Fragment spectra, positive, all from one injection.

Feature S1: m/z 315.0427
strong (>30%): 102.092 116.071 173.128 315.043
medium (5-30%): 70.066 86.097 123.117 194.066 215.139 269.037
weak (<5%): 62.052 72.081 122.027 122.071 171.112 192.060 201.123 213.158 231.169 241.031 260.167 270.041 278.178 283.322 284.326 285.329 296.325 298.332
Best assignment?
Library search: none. Formula: undetermined. Precursor loses CH2O2 to 269.037. Low-mass fragments fit 102.092 C5H12NO+, 86.097 C5H12N+, 72.081 C4H10N+, 70.066 C4H8N+. Observed at 142 s. Collision energy 30.

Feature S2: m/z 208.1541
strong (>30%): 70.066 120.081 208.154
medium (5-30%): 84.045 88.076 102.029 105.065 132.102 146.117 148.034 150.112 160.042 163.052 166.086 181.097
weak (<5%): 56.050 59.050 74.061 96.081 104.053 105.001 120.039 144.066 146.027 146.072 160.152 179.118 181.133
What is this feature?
Likely formula C9H21NO4 ([M+H]+, ion C9H22NO4+). Confidence 0.79. Observed at 142 s. Collision energy 30.
Peak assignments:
  m/z 208.154 C9H22NO4+ precursor
  m/z 150.112 C6H16NO3+ (C3H6O lost)
  m/z 146.117 C7H16NO2+ (C2H6O2 lost)
  m/z 132.102 C6H14NO2+ (C3H8O2 lost)
  m/z 120.081 C8H10N+ (CH12O4 lost)
  m/z 96.081 C6H10N+
  m/z 88.076 C4H10NO+
  m/z 84.045 C4H6NO+
  m/z 74.061 C3H8NO+
  m/z 70.066 C4H8N+
  m/z 59.050 C3H7O+
  m/z 56.050 C3H6N+

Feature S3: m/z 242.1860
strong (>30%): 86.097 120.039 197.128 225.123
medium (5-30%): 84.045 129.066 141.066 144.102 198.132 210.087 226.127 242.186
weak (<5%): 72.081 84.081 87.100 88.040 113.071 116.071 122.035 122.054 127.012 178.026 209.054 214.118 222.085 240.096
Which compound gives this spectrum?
Tentative composition C12H24N3O2+. This spectrum alone may not be enough to confirm it. Confidence 0.68. The spectrum may be mixed. Observed at 144 s. Collision energy 30.
Peak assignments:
  m/z 242.186 C12H24N3O2+ precursor
  m/z 197.128 C10H17N2O2+ (C2H7N lost)
  m/z 144.102 C7H14NO2+ (C5H10N2 lost)
  m/z 141.066 C6H9N2O2+
  m/z 129.066 C5H9N2O2+
  m/z 86.097 C5H12N+
  m/z 84.045 C4H6NO+

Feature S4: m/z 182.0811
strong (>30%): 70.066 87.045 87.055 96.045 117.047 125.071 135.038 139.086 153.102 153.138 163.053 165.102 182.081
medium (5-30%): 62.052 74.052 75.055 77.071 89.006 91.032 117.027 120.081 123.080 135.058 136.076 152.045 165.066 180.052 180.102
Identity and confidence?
Likely formula C9H11NO3 ([M+H]+, ion C9H12NO3+). The spectrum may be mixed. Observed at 145 s. Collision energy 30.

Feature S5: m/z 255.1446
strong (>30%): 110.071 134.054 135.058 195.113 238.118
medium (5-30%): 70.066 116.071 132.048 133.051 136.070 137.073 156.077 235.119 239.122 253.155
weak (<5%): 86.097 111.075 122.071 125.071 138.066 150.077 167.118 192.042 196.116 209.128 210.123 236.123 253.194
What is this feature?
Likely formula C11H18N4O3 ([M+H]+, ion C11H19N4O3+). Confidence 0.71. The spectrum may be mixed. Observed at 145 s. Collision energy 30.
Possible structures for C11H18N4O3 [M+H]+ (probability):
  NC(=O)NCCCC1NC(=O)C2CCCN2C1=O (in silico) (0.10)
  not listed (0.90)
Peak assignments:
  m/z 238.118 C11H16N3O3+ (NH3 lost)
  m/z 195.113 C10H15N2O2+ (CH4N2O lost)
  m/z 156.077 C6H10N3O2+ (C5H9NO lost)
  m/z 133.051 C6H5N4+
  m/z 122.071 C6H8N3+
  m/z 116.071 C5H10NO2+
  m/z 110.071 C5H8N3+
  m/z 70.066 C4H8N+

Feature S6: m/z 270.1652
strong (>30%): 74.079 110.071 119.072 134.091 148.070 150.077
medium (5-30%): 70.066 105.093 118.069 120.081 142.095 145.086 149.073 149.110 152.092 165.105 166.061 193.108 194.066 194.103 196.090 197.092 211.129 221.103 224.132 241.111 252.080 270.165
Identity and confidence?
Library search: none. Formula: undetermined. Low-mass fragments fit 120.081 C8H10N+, 110.071 C5H8N3+, 70.066 C4H8N+. Observed at 150 s. Collision energy 30.

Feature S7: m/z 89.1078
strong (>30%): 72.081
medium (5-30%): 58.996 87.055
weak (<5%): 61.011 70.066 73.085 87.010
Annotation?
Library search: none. Formula: undetermined. Precursor loses NH3 to 72.081. Low-mass fragments fit 72.081 C4H10N+. Observed at 150 s. Collision energy 30.

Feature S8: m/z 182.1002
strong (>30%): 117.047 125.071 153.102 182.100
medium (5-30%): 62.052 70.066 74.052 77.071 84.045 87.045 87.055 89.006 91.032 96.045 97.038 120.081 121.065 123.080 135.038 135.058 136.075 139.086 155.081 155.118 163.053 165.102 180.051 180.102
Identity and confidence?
Composition C9H13N2O2+; not identified further. What was isolated is the M+1 isotope of that ion. Confidence 0.95. Observed at 151 s. Collision energy 30.

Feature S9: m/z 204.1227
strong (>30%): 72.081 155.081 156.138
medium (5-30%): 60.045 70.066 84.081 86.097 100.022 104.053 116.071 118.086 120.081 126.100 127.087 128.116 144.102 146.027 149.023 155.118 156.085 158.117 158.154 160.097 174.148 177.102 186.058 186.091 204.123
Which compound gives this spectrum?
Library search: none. Formula: undetermined. Precursor loses CH2O2 to 158.117, C2H4O2 to 144.102, C5H8O4 to 72.081. Low-mass fragments fit 160.097 C7H14NO3+, 158.117 C8H16NO2+, 155.118 C8H15N2O+, 144.102 C7H14NO2+, 127.087 C6H11N2O+, 118.086 C5H12NO2+, 116.071 C5H10NO2+, 86.097 C5H12N+, 84.081 C5H10N+, 72.081 C4H10N+. Observed at 151 s. Collision energy 30.

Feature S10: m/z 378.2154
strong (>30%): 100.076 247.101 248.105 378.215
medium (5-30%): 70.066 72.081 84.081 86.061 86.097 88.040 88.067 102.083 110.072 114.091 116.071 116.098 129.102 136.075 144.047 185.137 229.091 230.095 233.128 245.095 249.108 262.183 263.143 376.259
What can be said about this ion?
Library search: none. Formula: undetermined. Low-mass fragments fit 129.102 C6H13N2O+, 116.071 C5H10NO2+, 114.091 C6H12NO+, 110.072 C5H8N3+, 100.076 C5H10NO+, 88.040 C3H6NO2+, 86.097 C5H12N+, 86.061 C4H8NO+, 84.081 C5H10N+, 72.081 C4H10N+, 70.066 C4H8N+. Observed at 151 s. Collision energy 30.

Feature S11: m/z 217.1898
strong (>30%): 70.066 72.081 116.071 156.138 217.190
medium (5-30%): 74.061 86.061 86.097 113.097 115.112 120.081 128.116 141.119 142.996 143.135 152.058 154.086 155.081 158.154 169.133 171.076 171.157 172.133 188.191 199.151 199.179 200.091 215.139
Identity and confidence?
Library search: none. Formula: undetermined. Low-mass fragments fit 116.071 C5H10NO2+, 86.097 C5H12N+, 86.061 C4H8NO+, 74.061 C3H8NO+, 72.081 C4H10N+. The spectrum may be mixed. Observed at 153 s. Collision energy 30.

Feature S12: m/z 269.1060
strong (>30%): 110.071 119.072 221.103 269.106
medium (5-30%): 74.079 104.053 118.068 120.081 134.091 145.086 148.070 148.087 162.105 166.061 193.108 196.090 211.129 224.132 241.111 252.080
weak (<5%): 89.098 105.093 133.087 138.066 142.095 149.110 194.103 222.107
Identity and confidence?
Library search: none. Formula: undetermined. Precursor loses NH3 to 252.080, CO to 241.111, CH4S to 221.103. Low-mass fragments fit 148.087 C8H10N3+, 145.086 C7H13O3+, 120.081 C8H10N+, 110.071 C5H8N3+. Observed at 154 s. Collision energy 30.

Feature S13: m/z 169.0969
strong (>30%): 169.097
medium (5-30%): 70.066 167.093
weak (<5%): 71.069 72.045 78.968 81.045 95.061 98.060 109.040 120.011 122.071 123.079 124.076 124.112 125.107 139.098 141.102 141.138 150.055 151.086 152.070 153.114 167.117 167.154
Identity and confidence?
Likely formula C8H12N2O2 ([M+H]+, ion C8H13N2O2+). Confidence 0.79. Observed at 155 s. Collision energy 30.
Possible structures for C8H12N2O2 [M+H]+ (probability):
  Cyclo(-Ala-Pro), CC1N=C(O)C2CCCN2C1=O (0.09)
  N-prop-2-enoylpyrrolidine-2-carboxamide, C=CC(=O)NC(=O)C1CCCN1 (0.09)
  not listed (0.82)
Peak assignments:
  m/z 169.097 C8H13N2O2+ precursor
  m/z 151.086 C8H11N2O+ (H2O lost)
  m/z 141.102 C7H13N2O+ (CO lost)
  m/z 98.060 C5H8NO+ (C3H5NO lost)
  m/z 81.045 C4H5N2+ (C4H8O2 lost)
  m/z 72.045 C3H6NO+ (C5H7NO lost)
  m/z 70.066 C4H8N+ (C4H5NO2 lost)

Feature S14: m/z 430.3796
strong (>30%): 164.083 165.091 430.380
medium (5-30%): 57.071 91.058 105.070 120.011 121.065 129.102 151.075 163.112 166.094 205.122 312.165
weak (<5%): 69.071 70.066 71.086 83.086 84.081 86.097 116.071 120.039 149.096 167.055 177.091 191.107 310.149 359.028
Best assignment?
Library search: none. Formula: undetermined. Low-mass fragments fit 163.112 C11H15O+, 129.102 C6H13N2O+, 121.065 C8H9O+, 105.070 C8H9+. Observed at 155 s. Collision energy 30.

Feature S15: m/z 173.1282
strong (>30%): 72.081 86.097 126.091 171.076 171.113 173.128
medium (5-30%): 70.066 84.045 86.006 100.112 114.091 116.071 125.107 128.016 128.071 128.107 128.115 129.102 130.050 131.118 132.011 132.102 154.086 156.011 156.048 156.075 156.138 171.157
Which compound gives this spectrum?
Likely formula C8H16N2O2 ([M+H]+, ion C8H17N2O2+). Confidence 0.86. Observed at 155 s. Collision energy 30.
Peak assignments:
  m/z 173.128 C8H17N2O2+ precursor
  m/z 132.102 C6H14NO2+ (C2H3N lost)
  m/z 131.118 C6H15N2O+ (C2H2O lost)
  m/z 129.102 C6H13N2O+ (C2H4O lost)
  m/z 128.107 C7H14NO+ (CH3NO lost)
  m/z 128.071 C6H10NO2+ (C2H7N lost)
  m/z 126.091 C7H12NO+ (CH5NO lost)
  m/z 125.107 C7H13N2+ (CH4O2 lost)
  m/z 116.071 C5H10NO2+ (C3H7N lost)
  m/z 114.091 C6H12NO+ (C2H5NO lost)
  m/z 100.112 C6H14N+ (C2H3NO2 lost)
  m/z 86.097 C5H12N+ (C3H5NO2 lost)
  m/z 84.045 C4H6NO+ (C4H11NO lost)
  m/z 72.081 C4H10N+
  m/z 70.066 C4H8N+

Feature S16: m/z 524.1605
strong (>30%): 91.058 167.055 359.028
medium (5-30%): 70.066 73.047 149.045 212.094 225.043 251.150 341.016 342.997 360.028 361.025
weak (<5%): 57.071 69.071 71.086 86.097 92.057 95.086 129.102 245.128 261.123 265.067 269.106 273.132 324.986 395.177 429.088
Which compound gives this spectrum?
Likely siloxane background ion. Confidence 0.95. Observed at 156 s. Collision energy 30.

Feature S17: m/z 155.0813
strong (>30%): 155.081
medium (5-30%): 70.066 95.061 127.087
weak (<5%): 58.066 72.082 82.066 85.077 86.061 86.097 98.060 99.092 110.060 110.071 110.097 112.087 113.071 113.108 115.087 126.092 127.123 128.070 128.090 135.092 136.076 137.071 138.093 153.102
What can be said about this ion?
Likely formula C7H10N2O2 ([M+H]+, ion C7H11N2O2+). Confidence 0.74. Observed at 157 s. Collision energy 30.
Possible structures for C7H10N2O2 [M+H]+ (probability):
  Cyclo-prolylglycine, O=C1NCC(=O)N2CCCC12 (0.16)
  not listed (0.84)
Peak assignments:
  m/z 155.081 C7H11N2O2+ precursor
  m/z 137.071 C7H9N2O+ (H2O lost)
  m/z 128.070 C6H10NO2+ (HCN lost)
  m/z 127.087 C6H11N2O+ (CO lost)
  m/z 113.071 C5H9N2O+ (C2H2O lost)
  m/z 110.060 C6H8NO+ (CH3NO lost)
  m/z 99.092 C5H11N2+ (C2O2 lost)
  m/z 98.060 C5H8NO+ (C2H3NO lost)
  m/z 95.061 C5H7N2+ (C2H4O2 lost)
  m/z 86.061 C4H8NO+ (C3H3NO lost)
  m/z 85.077 C4H9N2+ (C3H2O2 lost)
  m/z 82.066 C5H8N+ (C2H3NO2 lost)
  m/z 72.082 C4H10N+ (C3HNO2 lost)
  m/z 70.066 C4H8N+ (C3H3NO2 lost)
  m/z 58.066 C3H8N+ (C4H3NO2 lost)

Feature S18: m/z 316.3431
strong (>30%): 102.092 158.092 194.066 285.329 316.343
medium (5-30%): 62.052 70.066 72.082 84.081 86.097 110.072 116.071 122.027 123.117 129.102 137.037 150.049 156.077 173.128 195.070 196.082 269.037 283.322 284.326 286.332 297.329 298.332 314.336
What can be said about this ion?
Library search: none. Formula: undetermined. Low-mass fragments fit 116.071 C5H10NO2+, 110.072 C5H8N3+, 102.092 C5H12NO+, 86.097 C5H12N+, 84.081 C5H10N+, 70.066 C4H8N+. The spectrum may be mixed. Observed at 158 s. Collision energy 30.

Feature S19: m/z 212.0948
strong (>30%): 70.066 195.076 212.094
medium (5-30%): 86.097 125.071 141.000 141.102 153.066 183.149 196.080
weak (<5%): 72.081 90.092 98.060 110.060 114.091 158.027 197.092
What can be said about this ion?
Tentative composition C7H18NO4S+. This spectrum alone may not be enough to confirm it. The spectrum may be mixed. Observed at 158 s. Collision energy 30.

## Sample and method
Organism: Mus musculus gut microbiota
MS platform: Thermo Q Exactive Orbitrap
Study design: Fecal microbiota from mice were cultured anaerobically with 13C-labelled inulin or 13C-cellulose to trace fiber-derived metabolites. The design pairs each mouse sample across the two fibers, and the culture medium was analysed by stable isotope-resolved metabolomics.
Dose: 4 g/L
Time: 24 h
Method: HILIC positive mode
Material: culture medium of fecal microbiota
Treatment: 13C-inulin
Data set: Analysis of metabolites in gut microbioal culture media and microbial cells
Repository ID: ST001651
